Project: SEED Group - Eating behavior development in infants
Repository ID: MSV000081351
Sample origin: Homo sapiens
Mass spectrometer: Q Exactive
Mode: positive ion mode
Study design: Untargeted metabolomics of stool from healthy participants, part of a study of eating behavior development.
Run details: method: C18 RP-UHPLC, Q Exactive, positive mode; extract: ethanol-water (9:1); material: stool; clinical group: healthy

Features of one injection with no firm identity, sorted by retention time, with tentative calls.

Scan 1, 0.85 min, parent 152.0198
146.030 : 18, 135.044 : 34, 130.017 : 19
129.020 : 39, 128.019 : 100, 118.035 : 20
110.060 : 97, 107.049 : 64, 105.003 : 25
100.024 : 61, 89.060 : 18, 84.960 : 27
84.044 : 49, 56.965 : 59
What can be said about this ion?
Formula: undetermined. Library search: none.

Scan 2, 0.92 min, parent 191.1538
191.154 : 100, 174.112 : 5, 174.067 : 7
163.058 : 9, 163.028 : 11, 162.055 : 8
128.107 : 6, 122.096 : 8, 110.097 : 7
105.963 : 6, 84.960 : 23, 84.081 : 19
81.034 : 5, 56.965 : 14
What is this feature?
Ion formula probably C12H19N2+. The call may need more than this one scan.

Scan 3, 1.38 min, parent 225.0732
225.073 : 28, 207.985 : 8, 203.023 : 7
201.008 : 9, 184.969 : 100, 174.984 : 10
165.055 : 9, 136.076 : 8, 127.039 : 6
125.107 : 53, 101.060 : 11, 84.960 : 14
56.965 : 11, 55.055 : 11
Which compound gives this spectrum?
By mass alone: 55.055 C4H7+. Formula: undetermined. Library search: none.

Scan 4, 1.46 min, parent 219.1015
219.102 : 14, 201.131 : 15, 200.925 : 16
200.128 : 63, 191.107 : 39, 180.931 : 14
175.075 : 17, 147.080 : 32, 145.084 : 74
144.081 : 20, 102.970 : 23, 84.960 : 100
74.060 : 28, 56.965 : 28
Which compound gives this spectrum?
Ion formula probably C13H15O3+. The call may need more than this one scan. Some main peaks are unassigned, so the spectrum may be mixed.

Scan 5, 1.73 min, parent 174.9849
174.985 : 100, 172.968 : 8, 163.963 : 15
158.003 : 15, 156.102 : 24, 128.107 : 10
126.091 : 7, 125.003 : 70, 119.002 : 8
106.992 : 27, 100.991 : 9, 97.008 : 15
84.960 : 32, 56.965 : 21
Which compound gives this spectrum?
Formula: undetermined. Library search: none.

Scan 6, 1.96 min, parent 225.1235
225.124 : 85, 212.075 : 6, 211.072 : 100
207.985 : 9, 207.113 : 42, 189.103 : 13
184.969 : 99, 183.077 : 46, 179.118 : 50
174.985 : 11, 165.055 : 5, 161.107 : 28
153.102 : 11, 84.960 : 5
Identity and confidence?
C11H17N2O3+; most likely C11H16N2O3 as [M+H]+. No structure assigned.

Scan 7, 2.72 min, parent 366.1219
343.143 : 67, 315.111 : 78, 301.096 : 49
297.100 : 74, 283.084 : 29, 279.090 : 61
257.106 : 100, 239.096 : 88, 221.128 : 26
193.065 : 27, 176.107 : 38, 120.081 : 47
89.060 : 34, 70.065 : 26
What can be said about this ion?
Candidate ion formulas, none certain: C14H24NO8S+ 0.50. Assuming C14H24NO8S+: fragments: 301.096 C10H21O8S+, 297.100 C11H21O7S+, 283.084 C10H19O7S+, 279.090 C11H19O6S+, 257.106 C9H21O6S+, 239.096 C9H19O5S+, 193.065 C14H9O+, 176.107 C11H14NO+, 120.081 C8H10N+, 89.060 C4H9O2+, 70.065 C4H8N+. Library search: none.

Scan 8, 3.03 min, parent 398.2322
398.233 : 100 [C24H32NO4+ precursor], 285.184 : 32 [C19H25O2+ (C5H7NO2 lost)], 239.179 : 35 [C18H23+ (C6H9NO4 lost)]
229.154 : 15, 229.122 : 15 [C15H17O2+ (C9H15NO2 lost)], 183.117 : 15 [C14H15+]
133.086 : 36, 117.091 : 23 [C6H13O2+], 107.086 : 16 [C8H11+]
96.044 : 90 [C5H6NO+], 89.060 : 80, 86.097 : 14 [C5H12N+]
73.065 : 26 [C4H9O+], 70.065 : 28 [C4H8N+]
What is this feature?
Ion formula probably C24H32NO4+. Estimated probability 0.56.

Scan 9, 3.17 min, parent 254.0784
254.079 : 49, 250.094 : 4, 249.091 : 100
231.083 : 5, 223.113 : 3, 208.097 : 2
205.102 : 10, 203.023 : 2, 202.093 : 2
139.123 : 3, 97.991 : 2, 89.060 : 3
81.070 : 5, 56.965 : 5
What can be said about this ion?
Ion formula C13H13NNaO3+; adduct and structure open. This ion alone may not settle the call. Some main peaks are unassigned, so the spectrum may be mixed.

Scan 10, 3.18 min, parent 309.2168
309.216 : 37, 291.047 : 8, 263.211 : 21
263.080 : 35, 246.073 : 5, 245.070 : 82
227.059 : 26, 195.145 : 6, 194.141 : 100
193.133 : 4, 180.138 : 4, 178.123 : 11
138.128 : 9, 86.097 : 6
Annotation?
Ion formula probably C17H29N2O3+.

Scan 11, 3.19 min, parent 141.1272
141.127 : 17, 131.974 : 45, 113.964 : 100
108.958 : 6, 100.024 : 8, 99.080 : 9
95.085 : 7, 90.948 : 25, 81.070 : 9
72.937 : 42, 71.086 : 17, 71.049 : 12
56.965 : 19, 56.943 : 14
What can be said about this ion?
C9H17O+; most likely C9H16O as [M+H]+. No structure assigned. Some main peaks are unassigned, so the spectrum may be mixed.

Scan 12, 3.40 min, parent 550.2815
533.273 : 12, 532.270 : 100 [C27H43NNaO6S+ (H2O lost)], 503.243 : 4 [C26H40NaO6S+ (CH5NO lost)]
412.321 : 12 [C25H43NNaO2+ (C2H2O5S lost)], 405.277 : 7, 255.211 : 31 [C19H27+]
165.091 : 7 [C10H13O2+], 161.133 : 6 [C12H17+], 150.053 : 8 [C6H9NNaO2+]
147.117 : 6 [C11H15+], 147.080 : 4 [C10H11O+], 140.107 : 4 [C8H14NO+]
128.071 : 35 [C6H10NO2+], 100.076 : 6 [C5H10NO+]
What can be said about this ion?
Ion formula probably C27H45NNaO7S+. Estimated probability 0.65.

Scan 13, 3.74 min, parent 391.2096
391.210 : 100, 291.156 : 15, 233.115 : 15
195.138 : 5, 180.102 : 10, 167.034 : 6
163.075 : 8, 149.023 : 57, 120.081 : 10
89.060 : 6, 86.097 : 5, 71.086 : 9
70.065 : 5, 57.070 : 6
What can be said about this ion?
By mass alone: 120.081 C8H10N+, 89.060 C4H9O2+, 86.097 C5H12N+, 71.086 C5H11+, 70.065 C4H8N+, 57.070 C4H9+. Commonly read as 120.081 (phenylalanine immonium), though other structures fit. Formula: undetermined. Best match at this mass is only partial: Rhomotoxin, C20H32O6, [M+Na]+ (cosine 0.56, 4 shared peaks).

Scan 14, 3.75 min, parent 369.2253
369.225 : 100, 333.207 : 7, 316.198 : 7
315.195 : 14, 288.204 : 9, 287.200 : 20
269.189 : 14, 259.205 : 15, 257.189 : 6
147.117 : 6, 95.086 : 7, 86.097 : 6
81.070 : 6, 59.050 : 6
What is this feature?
Losses from the precursor: 3 H2O to 315.195. By mass alone: 147.117 C11H15+, 95.086 C7H11+, 86.097 C5H12N+, 81.070 C6H9+, 59.050 C3H7O+. Commonly read as 86.097 (leucine or isoleucine immonium), though other structures fit. Formula: undetermined. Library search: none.

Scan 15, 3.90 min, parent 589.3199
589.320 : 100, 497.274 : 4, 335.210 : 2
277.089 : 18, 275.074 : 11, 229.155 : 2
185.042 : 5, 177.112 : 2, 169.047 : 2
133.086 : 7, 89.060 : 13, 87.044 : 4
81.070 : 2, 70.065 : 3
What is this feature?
By mass alone: 89.060 C4H9O2+, 87.044 C4H7O2+, 81.070 C6H9+, 70.065 C4H8N+. Commonly read as 89.060 (polyethylene glycol unit), 70.065 (proline immonium), though other structures fit. Formula: undetermined. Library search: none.

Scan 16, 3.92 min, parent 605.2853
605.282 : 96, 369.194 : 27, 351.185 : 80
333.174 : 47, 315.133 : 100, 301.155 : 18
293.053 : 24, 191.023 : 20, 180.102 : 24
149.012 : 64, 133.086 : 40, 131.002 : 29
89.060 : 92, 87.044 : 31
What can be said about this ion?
By mass alone: 89.060 C4H9O2+, 87.044 C4H7O2+. Commonly read as 89.060 (polyethylene glycol unit), though other structures fit. Formula: undetermined. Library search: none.

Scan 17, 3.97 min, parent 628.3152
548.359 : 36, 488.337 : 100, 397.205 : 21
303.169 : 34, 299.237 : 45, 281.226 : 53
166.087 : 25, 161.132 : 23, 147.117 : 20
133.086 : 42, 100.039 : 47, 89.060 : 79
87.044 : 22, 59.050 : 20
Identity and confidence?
Losses from the precursor: SO3 to 548.359. By mass alone: 161.132 C12H17+, 147.117 C11H15+, 100.039 C4H6NO2+, 89.060 C4H9O2+, 87.044 C4H7O2+, 59.050 C3H7O+. Commonly read as 89.060 (polyethylene glycol unit), though other structures fit. Candidate ion formulas, none certain: C31H52NO8P2+ 0.09. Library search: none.

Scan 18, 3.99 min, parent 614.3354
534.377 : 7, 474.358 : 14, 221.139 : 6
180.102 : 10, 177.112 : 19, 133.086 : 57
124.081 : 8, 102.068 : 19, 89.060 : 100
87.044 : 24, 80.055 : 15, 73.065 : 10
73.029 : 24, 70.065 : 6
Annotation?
By mass alone: 89.060 C4H9O2+, 87.044 C4H7O2+, 73.065 C4H9O+, 73.029 C3H5O2+, 70.065 C4H8N+. Commonly read as 89.060 (polyethylene glycol unit), though other structures fit. Formula: undetermined. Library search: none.

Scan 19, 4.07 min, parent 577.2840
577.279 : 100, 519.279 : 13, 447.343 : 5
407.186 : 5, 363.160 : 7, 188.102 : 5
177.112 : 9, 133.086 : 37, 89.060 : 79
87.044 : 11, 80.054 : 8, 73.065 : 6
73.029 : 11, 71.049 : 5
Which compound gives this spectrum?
By mass alone: 89.060 C4H9O2+, 87.044 C4H7O2+, 73.029 C3H5O2+. Commonly read as 89.060 (polyethylene glycol unit), though other structures fit. Formula: undetermined. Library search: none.

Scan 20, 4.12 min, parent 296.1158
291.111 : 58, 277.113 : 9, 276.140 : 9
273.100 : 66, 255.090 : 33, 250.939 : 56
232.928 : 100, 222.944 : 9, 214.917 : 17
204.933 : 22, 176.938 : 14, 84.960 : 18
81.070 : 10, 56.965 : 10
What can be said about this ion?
By mass alone: 81.070 C6H9+. Formula: undetermined. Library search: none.

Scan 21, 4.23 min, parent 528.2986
510.292 : 7, 477.215 : 10, 459.207 : 9
448.342 : 53 [C27H46NO4+ (SO3 lost)], 431.335 : 11, 430.332 : 100 [C27H44NO3+ (H2O4S lost)]
412.322 : 9, 273.221 : 30 [C19H29O+], 255.211 : 16 [C19H27+]
229.144 : 49 [C12H21O4+], 161.133 : 17 [C12H17+], 156.102 : 7 [C8H14NO2+]
133.086 : 13, 89.060 : 25
Which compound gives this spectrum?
C27H46NO7S+; most likely C27H45NO7S as [M+H]+. No structure assigned. Likely class: Steroids and steroid derivatives. Estimated probability 0.86.
Candidates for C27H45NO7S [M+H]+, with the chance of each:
  CC1C2C(CC3C4CCC5CC(O)CCC5(C)C4CCC32C)OC12NCC(CO)CC2OS(=O)(=O)O (in silico) 0.07
  CC1C2NCC(COS(=O)(=O)O)CC2(O)OC2CC3C4CCC5CC(O)CCC5(C)C4CCC3(C)C21 (in silico) 0.04
  something else 0.89

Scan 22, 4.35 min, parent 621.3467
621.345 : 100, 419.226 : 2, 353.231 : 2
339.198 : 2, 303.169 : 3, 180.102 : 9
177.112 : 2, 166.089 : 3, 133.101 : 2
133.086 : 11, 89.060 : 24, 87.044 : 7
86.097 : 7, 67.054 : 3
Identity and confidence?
By mass alone: 89.060 C4H9O2+, 87.044 C4H7O2+, 86.097 C5H12N+, 67.054 C5H7+. Commonly read as 89.060 (polyethylene glycol unit), 86.097 (leucine or isoleucine immonium), though other structures fit. Formula: undetermined. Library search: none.

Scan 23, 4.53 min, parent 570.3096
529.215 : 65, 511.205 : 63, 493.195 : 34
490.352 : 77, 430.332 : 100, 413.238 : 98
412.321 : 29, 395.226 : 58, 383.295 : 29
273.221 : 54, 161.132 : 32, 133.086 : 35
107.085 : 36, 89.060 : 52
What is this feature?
Losses from the precursor: SO3 to 490.352. By mass alone: 161.132 C12H17+, 107.085 C8H11+, 89.060 C4H9O2+. Commonly read as 89.060 (polyethylene glycol unit), though other structures fit. Candidate ion formulas, none certain: C29H50NO6P2+ 0.23. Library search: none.

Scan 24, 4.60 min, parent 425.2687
425.271 : 71 [C27H37O4+ precursor], 354.251 : 36, 353.247 : 56 [C24H33O2+ (C3H4O2 lost)]
335.237 : 27 [C24H31O+ (C3H6O3 lost)], 225.128 : 26 [C16H17O+], 187.112 : 29 [C13H15O+]
173.096 : 88 [C12H13O+], 171.080 : 66 [C12H11O+], 147.080 : 100 [C10H11O+]
113.096 : 32 [C7H13O+], 107.085 : 30 [C8H11+], 101.060 : 88 [C5H9O2+]
95.086 : 33 [C7H11+], 81.070 : 27 [C6H9+]
Which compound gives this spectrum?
Ion formula probably C27H37O4+. Estimated probability 0.81.

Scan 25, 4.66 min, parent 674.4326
287.186 : 17 [C15H27O5+], 243.159 : 100 [C13H23O4+], 199.133 : 15 [C11H19O3+]
177.113 : 6 [C8H17O4+], 155.106 : 23 [C9H15O2+], 135.117 : 12 [C10H15+]
133.086 : 36, 107.086 : 10 [C8H11+], 95.086 : 10 [C7H11+]
93.070 : 12 [C7H9+], 89.060 : 60 [C4H9O2+], 87.044 : 12 [C4H7O2+]
81.070 : 11 [C6H9+], 81.034 : 6 [C5H5O+]
Annotation?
C31H64NO14+; most likely C31H60O14 as [M+NH4]+. No structure assigned. Estimated probability 0.82.
Candidates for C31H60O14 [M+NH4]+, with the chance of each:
  O=C(O)CCCCCCCCCC(=O)OCCOCCOCCOCCOCCOCCOCCOCCOCCOCCO (in silico) 0.09
  O=C(CCCCCCCCCC(=O)OCCOCCOCCOCCOCCOCCO)OCCOCCOCCOCCO (in silico) 0.03
  something else 0.88

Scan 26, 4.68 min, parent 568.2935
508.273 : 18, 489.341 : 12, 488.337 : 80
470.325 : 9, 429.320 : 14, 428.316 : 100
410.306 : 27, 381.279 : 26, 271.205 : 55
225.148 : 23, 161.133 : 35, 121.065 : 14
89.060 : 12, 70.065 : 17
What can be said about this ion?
Losses from the precursor: C2H4O2 to 508.273, SO3 to 488.337. By mass alone: 161.133 C12H17+, 89.060 C4H9O2+, 70.065 C4H8N+. Commonly read as 70.065 (proline immonium), though other structures fit. Candidate ion formulas, none certain: C29H46NO8S+ 0.43. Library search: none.

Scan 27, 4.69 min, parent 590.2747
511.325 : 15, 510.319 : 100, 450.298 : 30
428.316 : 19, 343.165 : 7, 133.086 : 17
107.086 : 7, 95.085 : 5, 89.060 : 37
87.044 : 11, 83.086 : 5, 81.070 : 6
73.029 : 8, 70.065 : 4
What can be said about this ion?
Losses from the precursor: SO3 to 510.319. By mass alone: 107.086 C8H11+, 89.060 C4H9O2+, 87.044 C4H7O2+, 81.070 C6H9+, 73.029 C3H5O2+. Commonly read as 89.060 (polyethylene glycol unit), though other structures fit. Formula: undetermined. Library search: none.

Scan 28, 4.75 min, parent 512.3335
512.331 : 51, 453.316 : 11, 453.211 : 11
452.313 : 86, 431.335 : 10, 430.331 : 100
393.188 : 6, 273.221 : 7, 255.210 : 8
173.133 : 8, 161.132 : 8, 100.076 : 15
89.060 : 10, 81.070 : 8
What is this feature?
Losses from the precursor: C2H4O2 to 452.313. By mass alone: 173.133 C13H17+, 161.132 C12H17+, 89.060 C4H9O2+, 81.070 C6H9+. Formula: undetermined. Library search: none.

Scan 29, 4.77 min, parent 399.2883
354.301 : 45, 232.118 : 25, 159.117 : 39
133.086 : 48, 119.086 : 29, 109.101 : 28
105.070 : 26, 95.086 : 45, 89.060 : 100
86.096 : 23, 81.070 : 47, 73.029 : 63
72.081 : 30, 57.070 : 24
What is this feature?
By mass alone: 159.117 C12H15+, 119.086 C9H11+, 109.101 C8H13+, 105.070 C8H9+, 95.086 C7H11+, 89.060 C4H9O2+, 86.096 C5H12N+, 81.070 C6H9+, 73.029 C3H5O2+, 72.081 C4H10N+, 57.070 C4H9+. Commonly read as 89.060 (polyethylene glycol unit), 86.096 (leucine or isoleucine immonium), though other structures fit. Formula: undetermined. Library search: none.
